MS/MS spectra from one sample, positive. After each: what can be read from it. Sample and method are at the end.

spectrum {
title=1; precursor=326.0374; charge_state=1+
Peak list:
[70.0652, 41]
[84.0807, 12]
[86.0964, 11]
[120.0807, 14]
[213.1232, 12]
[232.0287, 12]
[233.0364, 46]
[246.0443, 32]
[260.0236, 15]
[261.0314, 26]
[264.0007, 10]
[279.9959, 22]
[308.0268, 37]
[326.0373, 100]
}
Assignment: Tentatively Urothion, CSc1c(C(O)CO)sc2nc3nc(N)[nH]c(=O)c3nc12 (C11H11N5O3S2, [M+H]+). Estimated probability 0.68. Eluted at 136 s.
Assigned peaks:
326.0373 precursor
308.0268 C11H10N5O2S2+ (loss of H2O)
279.9959 C9H6N5O2S2+ (loss of C2H6O)
264.0007 C9H6N5OS2+ (loss of C2H6O2)
261.0314 C10H7N5O2S+•
260.0236 C10H6N5O2S+ (loss of CH6OS)
246.0443 C10H8N5OS+ (loss of CH4O2S)
233.0364 C9H7N5OS+•
232.0287 C9H6N5OS+ (loss of C2H6O2S)
120.0807 C8H10N+
70.0652 C4H8N+
Structure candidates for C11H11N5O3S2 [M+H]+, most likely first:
Urothion, CSc1c(C(O)CO)sc2nc3nc(N)[nH]c(=O)c3nc12, p=0.68
other, p=0.32

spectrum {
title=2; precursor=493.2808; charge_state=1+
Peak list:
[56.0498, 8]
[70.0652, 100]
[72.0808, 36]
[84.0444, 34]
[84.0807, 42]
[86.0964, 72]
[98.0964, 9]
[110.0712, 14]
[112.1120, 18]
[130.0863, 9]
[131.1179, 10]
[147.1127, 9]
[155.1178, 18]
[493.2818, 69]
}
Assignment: Best ion formula, uncertain: C28H37N4O4+. Estimated probability 0.50. Eluted at 138 s.
Assigned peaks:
493.2818 precursor
155.1178 C8H15N2O+
147.1127 C6H15N2O2+
131.1179 C6H15N2O+
130.0863 C6H12NO2+
112.1120 C7H14N+
110.0712 C5H8N3+
98.0964 C6H12N+
86.0964 C5H12N+
84.0807 C5H10N+
84.0444 C4H6NO+
72.0808 C4H10N+
70.0652 C4H8N+
56.0498 C3H6N+
Structure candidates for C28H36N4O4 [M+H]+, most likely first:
O=C1C2c3cc(ccc3OC2c2ccc(O)cc2)C2CC(O)=NCCCN1CCCCNCCCN2, p=0.21
other, p=0.79

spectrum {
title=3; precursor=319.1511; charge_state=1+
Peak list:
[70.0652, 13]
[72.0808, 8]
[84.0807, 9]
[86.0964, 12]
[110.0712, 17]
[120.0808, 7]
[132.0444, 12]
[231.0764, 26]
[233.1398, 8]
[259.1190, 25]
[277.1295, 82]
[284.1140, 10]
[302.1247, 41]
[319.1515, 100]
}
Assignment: Tentative formulas, best first: C14H19N6O3+ 0.87. The first would be C14H18N6O3 as [M+H]+. If C14H19N6O3+: fragment formulas: 302.1247 C14H16N5O3+, 284.1140 C14H14N5O2+, 277.1295 C13H17N4O3+, 259.1190 C13H15N4O2+, 233.1398 C12H17N4O+, 231.0764 C12H11N2O3+, 132.0444 C8H6NO+, 120.0808 C8H10N+, 110.0712 C5H8N3+, 86.0964 C5H12N+, 84.0807 C5H10N+, 72.0808 C4H10N+, 70.0652 C4H8N+. Losses from the precursor: NH3 to 302.1247, H2O + NH3 to 284.1140. Eluted at 139 s.

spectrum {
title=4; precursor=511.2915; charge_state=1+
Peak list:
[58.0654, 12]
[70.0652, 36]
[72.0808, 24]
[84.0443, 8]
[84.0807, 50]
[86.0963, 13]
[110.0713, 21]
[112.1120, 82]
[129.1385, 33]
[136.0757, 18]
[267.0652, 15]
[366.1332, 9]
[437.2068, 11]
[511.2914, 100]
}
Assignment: C28H39N4O5+; most likely C28H38N4O5 as [M+H]+. No structure assigned. A better scan would help confirm this. Estimated probability 0.73. Eluted at 138 s.
Assigned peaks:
511.2914 precursor
437.2068 C25H29N2O5+ (loss of C3H10N2)
366.1332 C21H20NO5+ (loss of C7H19N3)
267.0652 C16H11O4+
136.0757 C8H10NO+
129.1385 C7H17N2+
112.1120 C7H14N+
110.0713 C5H8N3+
86.0963 C5H12N+
84.0807 C5H10N+
84.0443 C4H6NO+
72.0808 C4H10N+
70.0652 C4H8N+
58.0654 C3H8N+

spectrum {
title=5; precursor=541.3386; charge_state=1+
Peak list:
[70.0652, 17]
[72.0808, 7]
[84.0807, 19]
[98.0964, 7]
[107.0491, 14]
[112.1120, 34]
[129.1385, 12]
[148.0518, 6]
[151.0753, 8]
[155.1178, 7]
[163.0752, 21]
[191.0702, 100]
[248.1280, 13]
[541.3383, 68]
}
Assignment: C30H45N4O5+; most likely C30H44N4O5 as [M+H]+. No structure assigned. Estimated probability 0.88. Eluted at 141 s.
Assigned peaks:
541.3383 precursor
248.1280 C14H18NO3+
191.0702 C11H11O3+
163.0752 C10H11O2+
155.1178 C8H15N2O+
151.0753 C9H11O2+
129.1385 C7H17N2+
112.1120 C7H14N+
107.0491 C7H7O+
98.0964 C6H12N+
84.0807 C5H10N+
72.0808 C4H10N+
70.0652 C4H8N+

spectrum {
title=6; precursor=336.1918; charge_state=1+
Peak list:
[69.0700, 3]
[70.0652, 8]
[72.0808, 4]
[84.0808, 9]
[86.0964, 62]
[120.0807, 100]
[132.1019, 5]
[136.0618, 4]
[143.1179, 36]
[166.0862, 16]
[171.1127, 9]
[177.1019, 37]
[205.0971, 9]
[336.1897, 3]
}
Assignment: [M+H]+ of C17H25N3O4; a weak lead is Gly-Leu-Phe, CC(C)CC(NC(=O)CN)C(=O)NC(Cc1ccccc1)C(=O)O or something close to it. Estimated probability 0.52. Eluted at 147 s.
Assigned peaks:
336.1897 precursor
205.0971 C11H13N2O2+ (loss of C6H13NO2)
177.1019 C10H13N2O+ (loss of C7H13NO3)
171.1127 C8H15N2O2+ (loss of C9H11NO2)
166.0862 C9H12NO2+ (loss of C8H14N2O2)
143.1179 C7H15N2O+ (loss of C10H11NO3)
132.1019 C6H14NO2+
120.0807 C8H10N+
86.0964 C5H12N+
84.0808 C5H10N+
70.0652 C4H8N+
Structure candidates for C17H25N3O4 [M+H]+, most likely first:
Gly-Leu-Phe, CC(C)CC(NC(=O)CN)C(=O)NC(Cc1ccccc1)C(=O)O, p=0.29
Gly-Phe-Leu, CC(C)CC(NC(=O)C(Cc1ccccc1)NC(=O)CN)C(=O)O, p=0.05
Gly-Phe-Ile, CCC(C)C(NC(=O)C(Cc1ccccc1)NC(=O)CN)C(=O)O, p=0.05
Gly-Ile-Phe, CCC(C)C(NC(=O)CN)C(=O)NC(Cc1ccccc1)C(=O)O, p=0.05
other, p=0.56

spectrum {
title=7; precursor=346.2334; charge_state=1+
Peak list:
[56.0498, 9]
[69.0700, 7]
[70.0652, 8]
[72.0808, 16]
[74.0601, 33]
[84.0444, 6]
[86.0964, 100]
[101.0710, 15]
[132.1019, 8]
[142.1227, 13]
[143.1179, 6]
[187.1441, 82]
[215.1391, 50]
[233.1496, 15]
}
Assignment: [M+H]+ of C16H31N3O5; a weak lead is Thr-Leu-Ile, CCC(C)C(NC(=O)C(CC(C)C)NC(=O)C(N)C(C)O)C(=O)O or something close to it. Likely class: Polypeptides. Estimated probability 0.52. Eluted at 145 s.
Assigned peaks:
233.1496 C10H21N2O4+ (loss of C6H11NO)
215.1391 C10H19N2O3+ (loss of C6H13NO2)
187.1441 C9H19N2O2+ (loss of C7H13NO3)
143.1179 C7H15N2O+
142.1227 C8H16NO+
132.1019 C6H14NO2+
101.0710 C4H9N2O+
86.0964 C5H12N+
84.0444 C4H6NO+
74.0601 C3H8NO+
72.0808 C4H10N+
70.0652 C4H8N+
69.0700 C5H9+
56.0498 C3H6N+
Structure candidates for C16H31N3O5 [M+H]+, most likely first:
Thr-Ile-Ile, CCC(C)C(NC(=O)C(NC(=O)C(N)C(C)O)C(C)CC)C(=O)O, p=0.13
Thr-Ile-Leu, CCC(C)C(NC(=O)C(N)C(C)O)C(=O)NC(CC(C)C)C(=O)O, p=0.07
Thr-Leu-Ile, CCC(C)C(NC(=O)C(CC(C)C)NC(=O)C(N)C(C)O)C(=O)O, p=0.05
other, p=0.75

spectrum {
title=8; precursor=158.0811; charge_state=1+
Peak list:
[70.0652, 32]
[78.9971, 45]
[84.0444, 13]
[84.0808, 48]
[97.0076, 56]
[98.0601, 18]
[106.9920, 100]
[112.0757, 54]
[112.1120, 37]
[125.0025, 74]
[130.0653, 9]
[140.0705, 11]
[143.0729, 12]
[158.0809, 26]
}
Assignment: Composition C7H12NO3+; not identified further. Some main peaks are unassigned, so the spectrum may be mixed. Eluted at 131 s.

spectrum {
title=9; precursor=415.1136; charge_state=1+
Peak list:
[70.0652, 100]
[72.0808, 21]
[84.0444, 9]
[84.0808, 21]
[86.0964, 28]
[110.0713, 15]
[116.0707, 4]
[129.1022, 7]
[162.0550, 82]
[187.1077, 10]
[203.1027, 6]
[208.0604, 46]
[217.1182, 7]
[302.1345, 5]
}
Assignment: Best ion formula, uncertain: C20H19N2O8+. Estimated probability 0.71. Eluted at 135 s.
Assigned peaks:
208.0604 C10H10NO4+
162.0550 C9H8NO2+
116.0707 C5H10NO2+
84.0808 C5H10N+
84.0444 C4H6NO+
72.0808 C4H10N+
70.0652 C4H8N+

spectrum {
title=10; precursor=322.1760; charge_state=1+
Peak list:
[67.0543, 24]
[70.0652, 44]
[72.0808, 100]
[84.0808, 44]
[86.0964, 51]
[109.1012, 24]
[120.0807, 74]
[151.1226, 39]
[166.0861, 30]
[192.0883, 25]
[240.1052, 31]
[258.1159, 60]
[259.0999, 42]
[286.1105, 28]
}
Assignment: C16H24N3O4+; most likely C16H23N3O4 as [M+H]+. No structure assigned. Estimated probability 0.74. Eluted at 144 s.
Assigned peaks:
166.0861 C9H12NO2+ (loss of C7H12N2O2)
151.1226 C9H15N2+ (loss of C7H9NO4)
120.0807 C8H10N+
109.1012 C8H13+
86.0964 C5H12N+
84.0808 C5H10N+
72.0808 C4H10N+
70.0652 C4H8N+
67.0543 C5H7+
Structure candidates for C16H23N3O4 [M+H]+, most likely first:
Val-Gly-Phe, CC(C)C(N)C(=O)NCC(=O)NC(Cc1ccccc1)C(=O)O, p=0.14
other, p=0.86

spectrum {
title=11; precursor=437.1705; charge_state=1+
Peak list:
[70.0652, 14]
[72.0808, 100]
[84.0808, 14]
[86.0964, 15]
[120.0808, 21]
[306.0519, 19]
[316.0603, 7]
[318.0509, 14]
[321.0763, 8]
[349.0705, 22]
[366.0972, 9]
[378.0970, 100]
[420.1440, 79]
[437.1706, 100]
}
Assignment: C24H25N2O6+; most likely C24H24N2O6 as [M+H]+. No structure assigned. Estimated probability 0.86. Eluted at 150 s.
Assigned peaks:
437.1706 precursor
420.1440 C24H22NO6+ (loss of NH3)
378.0970 C21H16NO6+ (loss of C3H9N)
366.0972 C20H16NO6+ (loss of C4H9N)
349.0705 C20H13O6+ (loss of C4H12N2)
321.0763 C19H13O5+ (loss of C5H12N2O)
306.0519 C18H10O5+•
120.0808 C8H10N+
86.0964 C5H12N+
84.0808 C5H10N+
72.0808 C4H10N+
70.0652 C4H8N+

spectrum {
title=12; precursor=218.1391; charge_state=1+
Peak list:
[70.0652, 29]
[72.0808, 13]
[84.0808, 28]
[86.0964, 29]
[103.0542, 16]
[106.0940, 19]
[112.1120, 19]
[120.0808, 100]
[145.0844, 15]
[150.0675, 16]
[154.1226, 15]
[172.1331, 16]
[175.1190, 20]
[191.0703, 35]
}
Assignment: Best ion formula, uncertain: C10H20NO4+. A better scan would help confirm this. Estimated probability 0.63. Eluted at 135 s.
Assigned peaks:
172.1331 C9H18NO2+ (loss of CH2O2)
154.1226 C9H16NO+ (loss of CH2O2 + H2O)
150.0675 C9H10O2+•
103.0542 C8H7+ (loss of C2H13NO4)

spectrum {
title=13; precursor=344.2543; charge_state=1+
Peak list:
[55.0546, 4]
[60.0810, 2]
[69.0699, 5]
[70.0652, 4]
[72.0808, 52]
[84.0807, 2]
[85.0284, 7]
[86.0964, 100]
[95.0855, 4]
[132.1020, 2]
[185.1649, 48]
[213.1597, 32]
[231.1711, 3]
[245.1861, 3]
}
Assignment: [M+H]+ of C17H33N3O4; a weak lead is Val-Leu-Ile, CCC(C)C(NC(=O)C(CC(C)C)NC(=O)C(N)C(C)C)C(=O)O or something close to it. Likely class: Polypeptides. Estimated probability 0.52. Eluted at 146 s.
Assigned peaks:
213.1597 C11H21N2O2+ (loss of C6H13NO2)
185.1649 C10H21N2O+ (loss of C7H13NO3)
86.0964 C5H12N+
85.0284 C4H5O2+
72.0808 C4H10N+
70.0652 C4H8N+
69.0699 C5H9+
55.0546 C4H7+
Structure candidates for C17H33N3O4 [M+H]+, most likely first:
Val-Ile-Ile, CCC(C)C(NC(=O)C(NC(=O)C(N)C(C)C)C(C)CC)C(=O)O, p=0.06
Val-Ile-Leu, CCC(C)C(NC(=O)C(N)C(C)C)C(=O)NC(CC(C)C)C(=O)O, p=0.04
Val-Leu-Ile, CCC(C)C(NC(=O)C(CC(C)C)NC(=O)C(N)C(C)C)C(=O)O, p=0.03
other, p=0.87

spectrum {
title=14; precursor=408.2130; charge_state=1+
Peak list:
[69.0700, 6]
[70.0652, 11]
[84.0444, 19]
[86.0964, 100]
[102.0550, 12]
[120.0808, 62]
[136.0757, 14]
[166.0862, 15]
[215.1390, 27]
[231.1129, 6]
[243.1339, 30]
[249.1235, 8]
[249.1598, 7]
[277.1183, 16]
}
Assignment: [M+H]+ of C20H29N3O6; a weak lead is Glu-Ile-Phe, CCC(C)C(NC(=O)C(N)CCC(=O)O)C(=O)NC(Cc1ccccc1)C(=O)O or something close to it. Likely class: Polypeptides. Estimated probability 0.52. Eluted at 147 s.
Assigned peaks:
277.1183 C14H17N2O4+ (loss of C6H13NO2)
249.1598 C14H21N2O2+ (loss of C6H9NO4)
249.1235 C13H17N2O3+ (loss of C7H13NO3)
243.1339 C11H19N2O4+ (loss of C9H11NO2)
231.1129 C13H15N2O2+ (loss of C7H15NO4)
215.1390 C10H19N2O3+ (loss of C10H11NO3)
166.0862 C9H12NO2+
136.0757 C8H10NO+
120.0808 C8H10N+
102.0550 C4H8NO2+
86.0964 C5H12N+
84.0444 C4H6NO+
70.0652 C4H8N+
69.0700 C5H9+
Structure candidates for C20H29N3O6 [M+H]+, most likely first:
Glu-Phe-Ile, CCC(C)C(NC(=O)C(Cc1ccccc1)NC(=O)C(N)CCC(=O)O)C(=O)O, p=0.10
Glu-Ile-Phe, CCC(C)C(NC(=O)C(N)CCC(=O)O)C(=O)NC(Cc1ccccc1)C(=O)O, p=0.07
other, p=0.83

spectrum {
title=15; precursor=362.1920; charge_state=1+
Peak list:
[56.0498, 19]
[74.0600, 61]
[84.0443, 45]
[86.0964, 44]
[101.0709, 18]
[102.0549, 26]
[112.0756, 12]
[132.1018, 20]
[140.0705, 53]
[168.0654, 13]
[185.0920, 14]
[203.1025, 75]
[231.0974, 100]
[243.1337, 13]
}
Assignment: [M+H]+ of C15H27N3O7; a weak lead is Thr-Glu-Ile, CCC(C)C(NC(=O)C(CCC(=O)O)NC(=O)C(N)C(C)O)C(=O)O or something close to it. Likely class: Polypeptides. Estimated probability 0.52. Eluted at 132 s.
Assigned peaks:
243.1337 C11H19N2O4+ (loss of C4H9NO3)
231.0974 C9H15N2O5+ (loss of C6H13NO2)
203.1025 C8H15N2O4+ (loss of C7H13NO3)
185.0920 C8H13N2O3+ (loss of C7H15NO4)
168.0654 C8H10NO3+ (loss of C7H18N2O4)
140.0705 C7H10NO2+
132.1018 C6H14NO2+
112.0756 C6H10NO+
102.0549 C4H8NO2+
101.0709 C4H9N2O+
86.0964 C5H12N+
84.0443 C4H6NO+
74.0600 C3H8NO+
56.0498 C3H6N+
Structure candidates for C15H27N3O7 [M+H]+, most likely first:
Thr-Glu-Leu, CC(C)CC(NC(=O)C(CCC(=O)O)NC(=O)C(N)C(C)O)C(=O)O, p=0.25
Thr-Glu-Ile, CCC(C)C(NC(=O)C(CCC(=O)O)NC(=O)C(N)C(C)O)C(=O)O, p=0.09
other, p=0.66

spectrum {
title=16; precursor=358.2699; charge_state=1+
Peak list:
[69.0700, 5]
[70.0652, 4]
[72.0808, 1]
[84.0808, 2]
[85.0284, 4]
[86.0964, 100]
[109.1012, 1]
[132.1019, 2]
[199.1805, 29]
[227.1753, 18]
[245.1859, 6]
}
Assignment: C18H36N3O4+; most likely C18H35N3O4 as [M+H]+. No structure assigned. Estimated probability 0.99. Eluted at 149 s.
Assigned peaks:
245.1859 C12H25N2O3+ (loss of C6H11NO)
227.1753 C12H23N2O2+ (loss of C6H13NO2)
199.1805 C11H23N2O+ (loss of C7H13NO3)
86.0964 C5H12N+
85.0284 C4H5O2+
69.0700 C5H9+
Structure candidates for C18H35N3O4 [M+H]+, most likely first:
Leu-leu-leu, CC(C)CC(N)C(=O)NC(CC(C)C)C(=O)NC(CC(C)C)C(=O)O, p=0.15
Ile-Ile-Ile, CCC(C)C(N)C(=O)NC(C(=O)NC(C(=O)O)C(C)CC)C(C)CC, p=0.04
other, p=0.81

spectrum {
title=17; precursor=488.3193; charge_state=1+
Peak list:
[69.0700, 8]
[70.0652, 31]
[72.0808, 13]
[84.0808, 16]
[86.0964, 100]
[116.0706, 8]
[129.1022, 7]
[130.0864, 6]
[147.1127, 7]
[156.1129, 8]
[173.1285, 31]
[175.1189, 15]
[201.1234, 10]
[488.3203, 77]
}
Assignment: By mass alone: 173.1285 C8H17N2O2+, 156.1129 C7H14N3O+, 147.1127 C6H15N2O2+, 130.0864 C6H12NO2+, 129.1022 C6H13N2O+, 116.0706 C5H10NO2+, 86.0964 C5H12N+, 84.0808 C5H10N+, 72.0808 C4H10N+, 70.0652 C4H8N+, 69.0700 C5H9+. Eluted at 136 s.

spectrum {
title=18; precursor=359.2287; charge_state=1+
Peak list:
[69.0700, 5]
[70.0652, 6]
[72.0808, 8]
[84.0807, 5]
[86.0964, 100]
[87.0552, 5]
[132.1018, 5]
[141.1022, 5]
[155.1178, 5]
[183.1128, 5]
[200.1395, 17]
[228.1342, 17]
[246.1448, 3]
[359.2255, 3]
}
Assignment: [M+H]+ of C16H30N4O5; a weak lead is Asn-Leu-Ile, CCC(C)C(NC(=O)C(CC(C)C)NC(=O)C(N)CC(N)=O)C(=O)O or something close to it. Likely class: Polypeptides. Estimated probability 0.51. Eluted at 145 s.
Assigned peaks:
359.2255 precursor
228.1342 C10H18N3O3+ (loss of C6H13NO2)
200.1395 C9H18N3O2+ (loss of C7H13NO3)
183.1128 C9H15N2O2+ (loss of C7H16N2O3)
155.1178 C8H15N2O+
141.1022 C7H13N2O+
132.1018 C6H14NO2+
87.0552 C3H7N2O+
86.0964 C5H12N+
84.0807 C5H10N+
72.0808 C4H10N+
70.0652 C4H8N+
69.0700 C5H9+
Structure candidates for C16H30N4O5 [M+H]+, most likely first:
Asn-Ile-Ile, CCC(C)C(NC(=O)C(NC(=O)C(N)CC(N)=O)C(C)CC)C(=O)O, p=0.10
Asn-Ile-Leu, CCC(C)C(NC(=O)C(N)CC(N)=O)C(=O)NC(CC(C)C)C(=O)O, p=0.04
Asn-Leu-Ile, CCC(C)C(NC(=O)C(CC(C)C)NC(=O)C(N)CC(N)=O)C(=O)O, p=0.04
other, p=0.82

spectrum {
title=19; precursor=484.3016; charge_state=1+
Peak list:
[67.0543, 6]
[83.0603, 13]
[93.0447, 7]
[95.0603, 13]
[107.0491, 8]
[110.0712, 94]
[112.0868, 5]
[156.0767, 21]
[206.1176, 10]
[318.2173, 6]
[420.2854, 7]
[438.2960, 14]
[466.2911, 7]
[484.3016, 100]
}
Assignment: C24H42N3O7+; most likely C24H41N3O7 as [M+H]+. No structure assigned. Likely class: Carboxylic acids and derivatives. A better scan would help confirm this. Estimated probability 0.77. Eluted at 150 s.
Assigned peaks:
484.3016 precursor
466.2911 C24H40N3O6+ (loss of H2O)
438.2960 C23H40N3O5+ (loss of CH2O2)
420.2854 C23H38N3O4+ (loss of CH2O2 + H2O)
318.2173 C18H28N3O2+ (loss of C6H14O5)
206.1176 C12H16NO2+
156.0767 C6H10N3O2+
112.0868 C5H10N3+
110.0712 C5H8N3+
107.0491 C7H7O+
95.0603 C5H7N2+
93.0447 C5H5N2+
83.0603 C4H7N2+
67.0543 C5H7+

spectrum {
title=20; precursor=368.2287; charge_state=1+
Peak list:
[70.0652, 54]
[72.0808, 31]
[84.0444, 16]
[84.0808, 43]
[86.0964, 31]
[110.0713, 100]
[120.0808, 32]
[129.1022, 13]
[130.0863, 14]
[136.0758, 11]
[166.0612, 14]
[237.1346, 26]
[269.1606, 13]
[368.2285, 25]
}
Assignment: [M+H]+ of C17H29N5O4; a weak lead is CC(C)CC(N)C(=O)NC(Cc1cnc[nH]1)C(=O)NC(C(=O)O)C(C)C or something close to it. Estimated probability 0.51. Eluted at 139 s.
Assigned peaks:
368.2285 precursor
269.1606 C12H21N4O3+ (loss of C5H9NO)
237.1346 C11H17N4O2+ (loss of C6H13NO2)
166.0612 C7H8N3O2+
136.0758 C8H10NO+
130.0863 C6H12NO2+
129.1022 C6H13N2O+
120.0808 C8H10N+
110.0713 C5H8N3+
86.0964 C5H12N+
84.0808 C5H10N+
84.0444 C4H6NO+
72.0808 C4H10N+
70.0652 C4H8N+

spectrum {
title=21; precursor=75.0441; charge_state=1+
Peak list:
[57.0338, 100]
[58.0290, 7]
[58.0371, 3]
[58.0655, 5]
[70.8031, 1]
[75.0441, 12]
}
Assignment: C3H7O2+; most likely C3H6O2 as [M+H]+. No structure assigned. Estimated probability 0.98. Eluted at 132 s.
Assigned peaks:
75.0441 precursor
57.0338 C3H5O+ (loss of H2O)
Structure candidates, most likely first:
propionate, CCC(=O)O as [M+H]+, p=0.21
Reuterin, O=CCCO as [M+H]+, p=0.13
Hydroxyacetone, CC(=O)CO as [M+H]+, p=0.11
Glycerol, OCC(O)CO as [M+H-H2O]+, p=0.05
other, p=0.50

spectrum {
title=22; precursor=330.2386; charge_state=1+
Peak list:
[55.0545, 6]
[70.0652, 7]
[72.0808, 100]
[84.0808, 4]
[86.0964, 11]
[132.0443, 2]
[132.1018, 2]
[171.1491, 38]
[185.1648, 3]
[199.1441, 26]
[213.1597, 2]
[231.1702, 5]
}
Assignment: C16H32N3O4+; most likely C16H31N3O4 as [M+H]+. No structure assigned. Estimated probability 0.99. Eluted at 144 s.
Assigned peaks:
231.1702 C11H23N2O3+ (loss of C5H9NO)
199.1441 C10H19N2O2+ (loss of C6H13NO2)
171.1491 C9H19N2O+ (loss of C7H13NO3)
86.0964 C5H12N+
84.0808 C5H10N+
72.0808 C4H10N+
70.0652 C4H8N+
55.0545 C4H7+
Structure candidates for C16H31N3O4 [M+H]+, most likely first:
Val-Val-Leu, CC(C)CC(NC(=O)C(NC(=O)C(N)C(C)C)C(C)C)C(=O)O, p=0.29
Val-Val-Ile, CCC(C)C(NC(=O)C(NC(=O)C(N)C(C)C)C(C)C)C(=O)O, p=0.18
other, p=0.53

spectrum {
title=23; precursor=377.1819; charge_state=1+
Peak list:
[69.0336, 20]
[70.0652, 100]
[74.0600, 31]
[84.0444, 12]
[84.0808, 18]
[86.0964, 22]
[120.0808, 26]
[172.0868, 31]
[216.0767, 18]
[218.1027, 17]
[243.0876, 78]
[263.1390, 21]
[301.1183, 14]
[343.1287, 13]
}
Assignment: Tentative formulas, best first: C18H25N4O5+ 0.83. The first would be C18H24N4O5 as [M+H]+. If C18H25N4O5+: assigned ions: 301.1183 C16H17N2O4+, 263.1390 C14H19N2O3+, 243.0876 C12H11N4O2+, 218.1027 C9H16NO5+, 216.0767 C11H10N3O2+, 172.0868 C10H10N3+, 120.0808 C8H10N+, 86.0964 C5H12N+, 84.0808 C5H10N+, 84.0444 C4H6NO+, 74.0600 C3H8NO+, 70.0652 C4H8N+, 69.0336 C4H5O+. Eluted at 142 s.

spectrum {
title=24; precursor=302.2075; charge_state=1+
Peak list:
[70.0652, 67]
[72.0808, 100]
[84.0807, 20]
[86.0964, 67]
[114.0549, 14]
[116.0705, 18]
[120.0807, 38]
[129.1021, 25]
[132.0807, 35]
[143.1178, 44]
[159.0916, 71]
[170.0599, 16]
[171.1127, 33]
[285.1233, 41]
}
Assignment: C14H28N3O4+; most likely C14H27N3O4 as [M+H]+. No structure assigned. Estimated probability 0.86. Eluted at 142 s.
Assigned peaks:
171.1127 C8H15N2O2+ (loss of C6H13NO2)
159.0916 C10H11N2+ (loss of C4H17NO4)
143.1178 C7H15N2O+ (loss of C7H13NO3)
132.0807 C9H10N+ (loss of C5H18N2O4)
129.1021 C6H13N2O+ (loss of C8H15NO3)
120.0807 C8H10N+ (loss of C6H18N2O4)
116.0705 C5H10NO2+ (loss of C9H18N2O2)
114.0549 C5H8NO2+ (loss of C9H20N2O2)
86.0964 C5H12N+
84.0807 C5H10N+
72.0808 C4H10N+
70.0652 C4H8N+

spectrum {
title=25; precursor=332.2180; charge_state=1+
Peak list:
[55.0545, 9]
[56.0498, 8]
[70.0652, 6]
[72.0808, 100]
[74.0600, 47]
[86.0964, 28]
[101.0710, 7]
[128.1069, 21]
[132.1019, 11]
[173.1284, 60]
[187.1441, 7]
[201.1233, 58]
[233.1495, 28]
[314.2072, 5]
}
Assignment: C15H30N3O5+; most likely C15H29N3O5 as [M+H]+. No structure assigned. Likely class: Polypeptides. Estimated probability 0.98. Eluted at 142 s.
Assigned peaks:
314.2072 C15H28N3O4+ (loss of H2O)
233.1495 C10H21N2O4+ (loss of C5H9NO)
201.1233 C9H17N2O3+ (loss of C6H13NO2)
187.1441 C9H19N2O2+ (loss of C6H11NO3)
173.1284 C8H17N2O2+ (loss of C7H13NO3)
132.1019 C6H14NO2+
128.1069 C7H14NO+
101.0710 C4H9N2O+
86.0964 C5H12N+
74.0600 C3H8NO+
72.0808 C4H10N+
70.0652 C4H8N+
56.0498 C3H6N+
55.0545 C4H7+
Structure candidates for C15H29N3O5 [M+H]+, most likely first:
Leu-Thr-Val, CC(C)CC(N)C(=O)NC(C(=O)NC(C(=O)O)C(C)C)C(C)O, p=0.07
Val-Thr-Leu, CC(C)CC(NC(=O)C(NC(=O)C(N)C(C)C)C(C)O)C(=O)O, p=0.07
other, p=0.86

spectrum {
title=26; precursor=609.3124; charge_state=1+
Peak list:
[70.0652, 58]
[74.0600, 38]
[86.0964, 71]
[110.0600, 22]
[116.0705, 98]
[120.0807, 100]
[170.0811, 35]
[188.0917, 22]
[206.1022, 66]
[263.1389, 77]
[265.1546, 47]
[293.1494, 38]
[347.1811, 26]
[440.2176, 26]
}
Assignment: C29H45N4O10+; most likely C29H44N4O10 as [M+H]+. No structure assigned. Likely class: Carboxylic acids and derivatives. Estimated probability 0.89. Eluted at 148 s.
Assigned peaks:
347.1811 C15H27N2O7+
293.1494 C15H21N2O4+
265.1546 C14H21N2O3+
263.1389 C14H19N2O3+
206.1022 C8H16NO5+
188.0917 C8H14NO4+
170.0811 C8H12NO3+
120.0807 C8H10N+
116.0705 C5H10NO2+
110.0600 C6H8NO+
86.0964 C5H12N+
74.0600 C3H8NO+
70.0652 C4H8N+

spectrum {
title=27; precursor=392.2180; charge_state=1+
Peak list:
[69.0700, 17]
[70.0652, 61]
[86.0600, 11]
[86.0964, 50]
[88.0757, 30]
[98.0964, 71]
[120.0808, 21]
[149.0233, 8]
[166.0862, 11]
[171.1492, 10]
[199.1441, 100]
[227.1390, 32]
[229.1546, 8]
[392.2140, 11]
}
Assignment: Best ion formula, uncertain: C20H30N3O5+. Estimated probability 0.62. Eluted at 147 s.
Assigned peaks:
392.2140 precursor
229.1546 C11H21N2O3+ (loss of C9H9NO2)
227.1390 C11H19N2O3+ (loss of C9H11NO2)
199.1441 C10H19N2O2+ (loss of C10H11NO3)
171.1492 C9H19N2O+
166.0862 C9H12NO2+
149.0233 C8H5O3+
120.0808 C8H10N+
98.0964 C6H12N+
88.0757 C4H10NO+
86.0964 C5H12N+
86.0600 C4H8NO+
70.0652 C4H8N+
69.0700 C5H9+

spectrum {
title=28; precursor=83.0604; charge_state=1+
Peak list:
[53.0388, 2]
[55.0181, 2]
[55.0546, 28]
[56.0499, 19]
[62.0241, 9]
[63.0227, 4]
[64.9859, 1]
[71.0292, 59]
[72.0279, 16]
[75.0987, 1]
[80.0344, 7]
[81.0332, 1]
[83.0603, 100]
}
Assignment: Composition C4H7N2+; not identified further. A better scan would help confirm this. Eluted at 131 s.

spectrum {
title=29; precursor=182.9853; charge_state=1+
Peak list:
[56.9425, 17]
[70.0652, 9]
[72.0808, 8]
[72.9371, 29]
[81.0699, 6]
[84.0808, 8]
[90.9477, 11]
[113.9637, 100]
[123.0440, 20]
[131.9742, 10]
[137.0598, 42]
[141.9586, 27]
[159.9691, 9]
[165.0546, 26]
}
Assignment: Likely inorganic or metal-containing ion. Estimated probability 0.80. Eluted at 132 s.

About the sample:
Species: Mus musculus
Mass spectrometer: Q Exactive
Material: colon contents
Time: 89 days post infection
Treatment: Trypanosoma cruzi infection
Method: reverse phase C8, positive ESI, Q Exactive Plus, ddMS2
Title: Mice GIMap Large-Intestine Positive
MassIVE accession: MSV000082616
